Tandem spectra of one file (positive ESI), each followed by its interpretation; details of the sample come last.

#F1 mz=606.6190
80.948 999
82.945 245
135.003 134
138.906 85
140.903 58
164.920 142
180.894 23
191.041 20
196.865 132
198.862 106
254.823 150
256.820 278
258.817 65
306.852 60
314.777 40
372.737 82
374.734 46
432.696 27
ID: Reads as inorganic or metal-containing ion. Estimated probability 0.80. Observed at 0.4 min.

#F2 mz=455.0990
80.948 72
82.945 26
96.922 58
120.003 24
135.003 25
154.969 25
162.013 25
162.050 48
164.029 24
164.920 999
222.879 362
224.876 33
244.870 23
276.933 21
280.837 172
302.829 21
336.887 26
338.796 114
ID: Reads as inorganic or metal-containing ion. This scan alone may not settle the call. Estimated probability 0.78. Observed at 0.4 min.

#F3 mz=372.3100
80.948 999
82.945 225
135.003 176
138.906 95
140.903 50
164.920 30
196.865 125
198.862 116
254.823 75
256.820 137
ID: Tentative composition C21H42NO4+. This scan alone may not settle the call. Much of the strong signal is not assigned to this ion. Observed at 0.4 min.

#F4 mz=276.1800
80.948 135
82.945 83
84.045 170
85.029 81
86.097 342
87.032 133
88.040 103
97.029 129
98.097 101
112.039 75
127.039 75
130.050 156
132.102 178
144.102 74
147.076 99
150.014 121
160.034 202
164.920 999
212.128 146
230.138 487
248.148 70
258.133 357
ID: Reads as inorganic or metal-containing ion. This scan alone may not settle the call. Estimated probability 0.78. Observed at 0.4 min.

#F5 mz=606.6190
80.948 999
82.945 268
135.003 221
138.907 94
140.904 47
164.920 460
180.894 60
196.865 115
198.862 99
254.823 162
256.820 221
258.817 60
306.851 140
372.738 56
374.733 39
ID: Reads as inorganic or metal-containing ion. Estimated probability 0.80. Observed at 0.4 min.

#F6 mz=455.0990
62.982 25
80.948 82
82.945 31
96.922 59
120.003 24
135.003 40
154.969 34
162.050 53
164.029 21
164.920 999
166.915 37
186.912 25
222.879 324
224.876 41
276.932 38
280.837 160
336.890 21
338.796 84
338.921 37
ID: Reads as inorganic or metal-containing ion. This scan alone may not settle the call. Estimated probability 0.78. Observed at 0.4 min.

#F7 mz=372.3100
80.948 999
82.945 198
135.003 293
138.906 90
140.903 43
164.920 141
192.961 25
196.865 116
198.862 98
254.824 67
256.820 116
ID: Tentative composition C21H42NO4+. This scan alone may not settle the call. Much of the strong signal is not assigned to this ion. Observed at 0.4 min.

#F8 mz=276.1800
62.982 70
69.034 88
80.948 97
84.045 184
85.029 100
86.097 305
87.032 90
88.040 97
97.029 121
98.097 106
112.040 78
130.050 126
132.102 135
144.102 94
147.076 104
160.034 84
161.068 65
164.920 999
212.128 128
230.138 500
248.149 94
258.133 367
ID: Reads as inorganic or metal-containing ion. This scan alone may not settle the call. Estimated probability 0.78. Observed at 0.4 min.

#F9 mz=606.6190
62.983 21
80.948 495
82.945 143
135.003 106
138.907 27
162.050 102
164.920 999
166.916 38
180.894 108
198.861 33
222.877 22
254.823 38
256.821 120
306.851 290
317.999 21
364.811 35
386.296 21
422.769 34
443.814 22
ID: Reads as inorganic or metal-containing ion. This scan alone may not settle the call. Estimated probability 0.78. Observed at 0.4 min.

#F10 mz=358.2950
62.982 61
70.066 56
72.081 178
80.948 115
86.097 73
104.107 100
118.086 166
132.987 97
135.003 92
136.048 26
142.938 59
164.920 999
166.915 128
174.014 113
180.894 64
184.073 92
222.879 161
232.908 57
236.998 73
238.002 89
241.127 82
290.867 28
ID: Tentative composition C20H40NO4+. The call may need more than this one scan. Much of the strong signal is not assigned to this ion. Observed at 0.4 min.

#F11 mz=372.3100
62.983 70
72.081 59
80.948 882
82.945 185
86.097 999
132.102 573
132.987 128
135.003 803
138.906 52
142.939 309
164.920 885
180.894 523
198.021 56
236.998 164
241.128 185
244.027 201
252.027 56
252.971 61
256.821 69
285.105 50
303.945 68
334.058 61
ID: Tentative composition C21H42NO4+. Much of the strong signal is not assigned to this ion. Observed at 0.4 min.

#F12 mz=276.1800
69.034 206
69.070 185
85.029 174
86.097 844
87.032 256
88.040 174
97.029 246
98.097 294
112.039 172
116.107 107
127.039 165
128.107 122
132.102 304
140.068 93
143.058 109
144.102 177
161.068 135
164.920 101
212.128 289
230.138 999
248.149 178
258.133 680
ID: Reads as inorganic or metal-containing ion. This scan alone may not settle the call. Estimated probability 0.78. Observed at 0.4 min.

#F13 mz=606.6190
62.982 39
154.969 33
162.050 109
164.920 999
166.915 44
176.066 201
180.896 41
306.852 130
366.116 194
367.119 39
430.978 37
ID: Reads as inorganic or metal-containing ion. Estimated probability 0.80. Observed at 0.4 min.

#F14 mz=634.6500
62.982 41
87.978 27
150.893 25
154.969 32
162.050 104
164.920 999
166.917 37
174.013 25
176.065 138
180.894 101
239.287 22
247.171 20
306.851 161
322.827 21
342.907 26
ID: Reads as inorganic or metal-containing ion. Estimated probability 0.80. Observed at 0.5 min.

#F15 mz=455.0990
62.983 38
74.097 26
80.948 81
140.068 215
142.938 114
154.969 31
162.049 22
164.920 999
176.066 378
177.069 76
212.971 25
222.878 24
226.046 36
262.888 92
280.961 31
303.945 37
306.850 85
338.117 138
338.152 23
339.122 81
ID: Reads as inorganic or metal-containing ion. This scan alone may not settle the call. Estimated probability 0.78. Observed at 0.5 min.

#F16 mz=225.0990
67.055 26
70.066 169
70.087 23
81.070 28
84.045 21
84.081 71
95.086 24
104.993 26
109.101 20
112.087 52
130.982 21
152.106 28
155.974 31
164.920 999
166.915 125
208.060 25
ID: Reads as inorganic or metal-containing ion. This scan alone may not settle the call. Estimated probability 0.78. Observed at 0.5 min.

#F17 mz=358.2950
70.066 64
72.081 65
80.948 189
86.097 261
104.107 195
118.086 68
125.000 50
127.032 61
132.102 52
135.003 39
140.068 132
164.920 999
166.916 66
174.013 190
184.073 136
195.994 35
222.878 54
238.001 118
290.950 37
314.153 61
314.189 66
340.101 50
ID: Tentative composition C20H40NO4+. The call may need more than this one scan. Much of the strong signal is not assigned to this ion. Observed at 0.5 min.

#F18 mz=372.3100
57.034 56 C3H5O+
60.081 44 C3H10N+
69.071 29
75.045 76 C3H7O2+
80.948 36
86.097 999 C5H12N+
87.044 44 C4H7O2+
104.107 153 C5H14NO+
125.000 84
131.070 49 C6H11O3+
132.102 658 C6H14NO2+
135.003 44
142.939 458
149.081 28
164.920 99
180.894 29
184.073 280
241.128 198
ID: Tentative composition C21H42NO4+. Likely class: Carboxylic acids and derivatives. Estimated probability 0.64. Observed at 0.5 min.

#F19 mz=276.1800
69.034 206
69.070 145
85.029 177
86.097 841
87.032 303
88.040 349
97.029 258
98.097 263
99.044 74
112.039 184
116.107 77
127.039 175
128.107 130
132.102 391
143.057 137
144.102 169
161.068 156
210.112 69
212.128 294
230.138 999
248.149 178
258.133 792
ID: Reads as inorganic or metal-containing ion. This scan alone may not settle the call. Estimated probability 0.78. Observed at 0.5 min.

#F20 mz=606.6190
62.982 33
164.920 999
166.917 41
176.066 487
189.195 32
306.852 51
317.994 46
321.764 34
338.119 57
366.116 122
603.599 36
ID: Reads as inorganic or metal-containing ion. Estimated probability 0.80. Observed at 0.5 min.

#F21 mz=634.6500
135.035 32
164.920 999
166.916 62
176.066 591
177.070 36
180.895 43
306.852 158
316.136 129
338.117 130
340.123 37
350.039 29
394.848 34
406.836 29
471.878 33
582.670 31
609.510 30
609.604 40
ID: Reads as inorganic or metal-containing ion. Estimated probability 0.80. Observed at 0.5 min.

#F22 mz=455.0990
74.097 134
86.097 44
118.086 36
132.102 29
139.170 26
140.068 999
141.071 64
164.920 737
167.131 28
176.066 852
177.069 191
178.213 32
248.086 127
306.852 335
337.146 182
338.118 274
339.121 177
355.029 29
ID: Reads as inorganic or metal-containing ion. This scan alone may not settle the call. Estimated probability 0.78. Observed at 0.5 min.

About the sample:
Source: Papio
Acquired on: Q Exactive
Preparation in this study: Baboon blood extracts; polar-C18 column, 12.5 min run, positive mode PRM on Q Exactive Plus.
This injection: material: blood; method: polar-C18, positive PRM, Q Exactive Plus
Dataset: Massive UTEP BB Pos PRM 04192019
